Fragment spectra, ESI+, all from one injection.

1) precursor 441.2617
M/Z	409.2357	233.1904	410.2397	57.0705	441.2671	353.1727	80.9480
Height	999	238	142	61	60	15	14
ion	C24H34NaO4+ (CH4O lost)	C16H25O+	-	C4H9+	-	-	-
Assignment: Best ion formula, uncertain: C25H38NaO5+. (p = 0.69). It comes off at 4.8 min.

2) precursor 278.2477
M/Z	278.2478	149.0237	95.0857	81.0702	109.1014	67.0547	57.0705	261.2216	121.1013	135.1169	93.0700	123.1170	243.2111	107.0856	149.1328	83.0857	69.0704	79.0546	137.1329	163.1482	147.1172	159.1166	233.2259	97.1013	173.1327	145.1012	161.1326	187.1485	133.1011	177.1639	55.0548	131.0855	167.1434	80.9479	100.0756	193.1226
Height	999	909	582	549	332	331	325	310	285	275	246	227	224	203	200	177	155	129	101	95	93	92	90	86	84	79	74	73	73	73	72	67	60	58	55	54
ion	C18H32NO+ precursor	-	C7H11+	C6H9+	C8H13+	C5H7+	C4H9+	C18H29O+ (NH3 lost)	C9H13+	C10H15+	C7H9+	C9H15+	C18H27+ (H2O + NH3 lost)	C8H11+	C11H17+	C6H11+	C5H9+	C6H7+	C10H17+	C12H19+	C11H15+	-	C17H29+ (CH3NO lost)	C7H13+	-	C11H13+	C12H17+	-	C10H13+	C13H21+	C4H7+	C10H11+	C11H19O+	-	C5H10NO+	-
Assignment: Best ion formula, uncertain: C18H32NO+. (p = 0.88). It comes off at 4.8 min.

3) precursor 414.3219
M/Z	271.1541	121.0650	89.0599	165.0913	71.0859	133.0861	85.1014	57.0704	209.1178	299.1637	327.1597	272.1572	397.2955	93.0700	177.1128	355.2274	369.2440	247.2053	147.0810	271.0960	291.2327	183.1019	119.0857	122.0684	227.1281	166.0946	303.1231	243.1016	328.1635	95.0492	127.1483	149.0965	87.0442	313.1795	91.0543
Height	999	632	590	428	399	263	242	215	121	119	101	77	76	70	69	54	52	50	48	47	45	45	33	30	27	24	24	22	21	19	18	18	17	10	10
ion	C14H23O5+	C8H9O+	-	C10H13O2+	C5H11+	-	C6H13+	C4H9+	C12H17O3+	-	-	-	C23H41O5+ (NH3 lost)	C7H9+	-	-	-	-	C10H11O+	-	-	C10H15O3+	-	-	-	-	-	-	-	-	-	-	-	-	-
Assignment: C23H44NO5+; most likely C23H40O5 as [M+NH4]+. No structure assigned. (p = 0.97). It comes off at 4.8 min.
Ranked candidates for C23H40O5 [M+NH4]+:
  CCCCCCC(C)(C)c1ccc(OCCOCCOCCOCCO)cc1: 30%
  something else: 70%

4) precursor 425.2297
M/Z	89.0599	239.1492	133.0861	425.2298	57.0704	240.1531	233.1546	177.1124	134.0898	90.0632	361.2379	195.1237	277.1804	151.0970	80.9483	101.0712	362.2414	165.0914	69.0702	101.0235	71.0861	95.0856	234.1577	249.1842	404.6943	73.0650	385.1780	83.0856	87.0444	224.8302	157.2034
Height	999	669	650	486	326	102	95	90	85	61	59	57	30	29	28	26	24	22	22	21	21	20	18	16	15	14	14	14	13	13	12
ion	-	-	-	C24H34NaO5+ precursor	C4H9+	-	C15H21O2+	-	-	-	C22H33O4+ (C2HNaO lost)	C8H19O5+	-	-	-	-	-	-	-	-	-	-	-	-	-	-	-	-	-	-	-
Assignment: Best ion formula, uncertain: C24H34NaO5+. A better scan would help confirm this. (p = 0.72). It comes off at 4.9 min.

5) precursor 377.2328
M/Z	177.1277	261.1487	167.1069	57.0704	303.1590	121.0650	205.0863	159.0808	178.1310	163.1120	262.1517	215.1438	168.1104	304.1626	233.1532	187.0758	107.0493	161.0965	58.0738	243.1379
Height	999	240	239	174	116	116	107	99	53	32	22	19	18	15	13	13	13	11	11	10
ion	C12H17O+	C16H21O3+	C10H15O2+	C4H9+	C18H23O4+ (C4H10O lost)	C8H9O+	C12H13O3+	C11H11O+	-	-	-	-	-	-	-	-	-	-	-	-
Assignment: C22H33O5+; most likely C22H32O5 as [M+H]+. No structure assigned. (p = 0.86). It comes off at 4.8 min.

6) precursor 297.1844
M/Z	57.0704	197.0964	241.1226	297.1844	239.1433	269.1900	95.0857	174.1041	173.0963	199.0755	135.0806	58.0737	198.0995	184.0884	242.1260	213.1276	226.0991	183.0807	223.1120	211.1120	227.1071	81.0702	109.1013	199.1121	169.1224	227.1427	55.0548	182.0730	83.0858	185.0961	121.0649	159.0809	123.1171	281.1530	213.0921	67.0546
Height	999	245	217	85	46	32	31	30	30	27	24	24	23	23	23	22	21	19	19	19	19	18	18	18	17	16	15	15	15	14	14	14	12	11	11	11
ion	C4H9+	C14H13O+	C16H17O2+ (C4H8 lost)	C20H25O2+ precursor	C17H19O+ (C3H6O lost)	-	-	-	-	-	-	-	-	-	-	-	-	-	-	-	-	-	-	-	-	-	-	-	-	-	-	-	-	-	-	-
Assignment: Best ion formula, uncertain: C20H25O2+. (p = 0.72). It comes off at 4.9 min.

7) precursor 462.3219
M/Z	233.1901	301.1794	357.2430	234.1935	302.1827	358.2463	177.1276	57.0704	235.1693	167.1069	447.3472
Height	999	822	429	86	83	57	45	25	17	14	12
ion	C16H25O+	C19H25O3+	C23H33O3+	-	-	-	C12H17O+	-	-	-	-
Assignment: Best ion formula, uncertain: C27H44NO5+. (p = 0.61). It comes off at 4.8 min.

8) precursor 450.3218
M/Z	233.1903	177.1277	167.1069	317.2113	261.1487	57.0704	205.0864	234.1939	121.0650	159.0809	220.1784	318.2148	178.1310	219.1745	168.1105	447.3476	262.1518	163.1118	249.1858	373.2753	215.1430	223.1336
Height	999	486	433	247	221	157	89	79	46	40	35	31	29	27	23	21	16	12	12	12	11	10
ion	C16H25O+	C12H17O+	C10H15O2+	C20H29O3+	C16H21O3+	C4H9+	C12H13O3+	-	C8H9O+	-	-	-	-	-	-	-	-	-	-	-	-	-
Assignment: C26H44NO5+; most likely C26H40O5 as [M+NH4]+. No structure assigned. (p = 0.88). It comes off at 4.8 min.

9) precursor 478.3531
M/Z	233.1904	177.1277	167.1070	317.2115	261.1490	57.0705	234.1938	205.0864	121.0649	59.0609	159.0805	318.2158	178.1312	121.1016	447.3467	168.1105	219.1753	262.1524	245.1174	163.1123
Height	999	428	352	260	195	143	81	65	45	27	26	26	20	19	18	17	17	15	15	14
ion	C16H25O+	C12H17O+	C10H15O2+	C20H29O3+	C16H21O3+	C4H9+	-	C12H13O3+	C8H9O+	-	-	-	-	-	-	-	-	-	-	-
Assignment: C28H48NO5+; most likely C28H44O5 as [M+NH4]+. No structure assigned. (p = 0.78). It comes off at 4.8 min.

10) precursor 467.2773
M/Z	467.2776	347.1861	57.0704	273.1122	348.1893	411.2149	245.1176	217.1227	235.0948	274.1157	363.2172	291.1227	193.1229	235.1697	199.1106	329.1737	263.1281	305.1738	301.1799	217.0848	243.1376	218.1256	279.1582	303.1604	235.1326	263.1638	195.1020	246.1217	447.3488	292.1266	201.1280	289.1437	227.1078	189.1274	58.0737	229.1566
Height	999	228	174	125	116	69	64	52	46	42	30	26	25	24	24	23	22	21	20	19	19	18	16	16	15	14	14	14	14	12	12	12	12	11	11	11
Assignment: Precursor loses C4H8 to 411.2149. By mass alone: 57.0704 C4H9+. Formula candidates: C27H40NaO5+, score 0.11. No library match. It comes off at 4.9 min.

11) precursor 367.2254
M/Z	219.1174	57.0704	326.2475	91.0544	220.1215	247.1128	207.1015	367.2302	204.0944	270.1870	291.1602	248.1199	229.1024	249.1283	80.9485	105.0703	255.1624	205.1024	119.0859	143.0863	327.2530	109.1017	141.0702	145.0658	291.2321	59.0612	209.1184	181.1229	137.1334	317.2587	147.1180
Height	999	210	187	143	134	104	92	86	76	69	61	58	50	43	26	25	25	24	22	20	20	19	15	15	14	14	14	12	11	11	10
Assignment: Ion formula C22H32NaO3+; adduct and structure open. This ion alone may not settle the call. Much of the strong signal is not assigned to this ion. It comes off at 4.8 min.

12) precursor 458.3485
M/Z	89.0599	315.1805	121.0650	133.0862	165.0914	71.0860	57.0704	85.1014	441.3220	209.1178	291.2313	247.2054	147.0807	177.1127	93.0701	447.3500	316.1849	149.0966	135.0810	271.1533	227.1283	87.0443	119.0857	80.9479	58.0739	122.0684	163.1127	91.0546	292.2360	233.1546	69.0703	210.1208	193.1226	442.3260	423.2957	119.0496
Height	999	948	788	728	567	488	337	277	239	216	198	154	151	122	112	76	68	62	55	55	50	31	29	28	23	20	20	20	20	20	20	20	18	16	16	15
ion	-	C16H27O6+	C8H9O+	-	C10H13O2+	C5H11+	C4H9+	C6H13+	C25H45O6+ (NH3 lost)	C12H17O3+	-	C17H27O+	C10H11O+	-	C7H9+	-	-	C10H13O+	C9H11O+	C14H23O5+	C12H19O4+	-	-	-	-	-	-	-	-	-	-	-	-	-	-	-
Assignment: [M+NH4]+ of C25H44O6; a weak lead is CCCCCCCCCc1ccc(OCCOCCOCCOCCOCCO)cc1 or something close to it. Class: Benzene and substituted derivatives. (p = 0.51). It comes off at 4.8 min.
Ranked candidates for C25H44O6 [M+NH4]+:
  CCCCCCC(C)(C)c1ccc(OCCOCCOCCOCCOCCO)cc1: 28%
  CCCCCCCCCc1ccc(OCCOCCOCCOCCOCCO)cc1: 14%
  something else: 58%

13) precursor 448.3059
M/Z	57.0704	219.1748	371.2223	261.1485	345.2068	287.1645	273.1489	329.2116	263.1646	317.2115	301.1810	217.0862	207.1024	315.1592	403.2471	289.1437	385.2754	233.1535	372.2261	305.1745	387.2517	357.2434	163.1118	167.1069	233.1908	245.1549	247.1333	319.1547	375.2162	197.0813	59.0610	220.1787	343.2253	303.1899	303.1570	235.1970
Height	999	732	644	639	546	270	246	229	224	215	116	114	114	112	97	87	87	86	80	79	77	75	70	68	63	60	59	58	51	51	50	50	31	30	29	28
ion	C4H9+	C15H23O+	C23H31O4+ (C3H11NO lost)	C16H21O3+	C21H29O4+	C18H23O3+	C17H21O3+	C21H29O3+	C16H23O3+	C20H29O3+	C19H25O3+	C13H13O3+	C12H15O3+	-	C24H35O5+ (C2H7N lost)	C17H21O4+	C25H37O3+ (CH5NO2 lost)	C15H21O2+	-	C18H25O4+	C24H35O4+ (C2H7NO lost)	C23H33O3+ (C3H9NO2 lost)	C11H15O+	C10H15O2+	C16H25O+	C16H21O2+	C15H19O3+	C18H23O5+	C22H31O5+ (C4H11N lost)	C10H13O4+	-	-	-	-	-	-
Assignment: C26H42NO5+; most likely C26H38O5 as [M+NH4]+. No structure assigned. (p = 0.83). It comes off at 4.9 min.

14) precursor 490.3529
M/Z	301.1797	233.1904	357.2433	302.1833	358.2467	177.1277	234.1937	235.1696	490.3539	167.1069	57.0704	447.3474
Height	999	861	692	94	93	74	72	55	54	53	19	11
ion	C19H25O3+	C16H25O+	C23H33O3+	-	-	C12H17O+	-	C15H23O2+	C29H48NO5+ precursor	C10H15O2+	-	-
Assignment: C29H48NO5+; most likely C29H44O5 as [M+NH4]+. No structure assigned. A better scan would help confirm this. (p = 0.78). It comes off at 4.9 min.

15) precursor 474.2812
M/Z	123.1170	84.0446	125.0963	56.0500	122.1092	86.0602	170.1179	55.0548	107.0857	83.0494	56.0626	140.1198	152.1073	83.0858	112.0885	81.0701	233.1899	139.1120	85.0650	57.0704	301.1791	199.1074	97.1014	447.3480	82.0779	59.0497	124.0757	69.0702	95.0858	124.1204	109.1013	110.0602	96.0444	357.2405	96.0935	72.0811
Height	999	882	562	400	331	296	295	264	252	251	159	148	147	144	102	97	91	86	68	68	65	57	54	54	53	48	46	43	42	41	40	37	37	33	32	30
ion	C9H15+	C4H6NO+	C8H13O+	C3H6N+	-	C4H8NO+	C9H16NO2+	C4H7+	C8H11+	C5H7O+	-	-	C9H14NO+	C6H11+	-	C6H9+	C16H25O+	C9H15O+	C5H9O+	C4H9+	C19H25O3+	C9H15N2O3+	C7H13+	-	-	C3H7O+	C7H10NO+	C5H9+	C7H11+	-	C8H13+	-	-	-	-	-
Assignment: C22H40N3O8+; most likely C22H36N2O8 as [M+NH4]+. No structure assigned. This ion alone may not settle the call. (p = 0.83). It comes off at 4.9 min.

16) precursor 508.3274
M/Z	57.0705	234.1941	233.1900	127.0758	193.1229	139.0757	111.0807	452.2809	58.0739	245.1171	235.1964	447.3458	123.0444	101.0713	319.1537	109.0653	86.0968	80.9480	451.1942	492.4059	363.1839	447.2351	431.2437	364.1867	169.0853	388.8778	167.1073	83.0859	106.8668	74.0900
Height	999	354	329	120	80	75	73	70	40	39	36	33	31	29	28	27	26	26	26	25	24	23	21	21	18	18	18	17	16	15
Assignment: By mass alone: 127.0758 C7H11O2+, 111.0807 C7H11O+, 57.0705 C4H9+. No formula scored well. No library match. It comes off at 4.8 min.

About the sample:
Source given for the study: environmental samples
Mass spectrometer: Q Exactive
Study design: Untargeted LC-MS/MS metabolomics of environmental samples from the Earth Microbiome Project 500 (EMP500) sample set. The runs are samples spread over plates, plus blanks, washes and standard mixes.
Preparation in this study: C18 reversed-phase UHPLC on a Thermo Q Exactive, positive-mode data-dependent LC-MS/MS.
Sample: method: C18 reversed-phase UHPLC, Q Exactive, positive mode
Title: EMP 500 Metabolomics
Tags: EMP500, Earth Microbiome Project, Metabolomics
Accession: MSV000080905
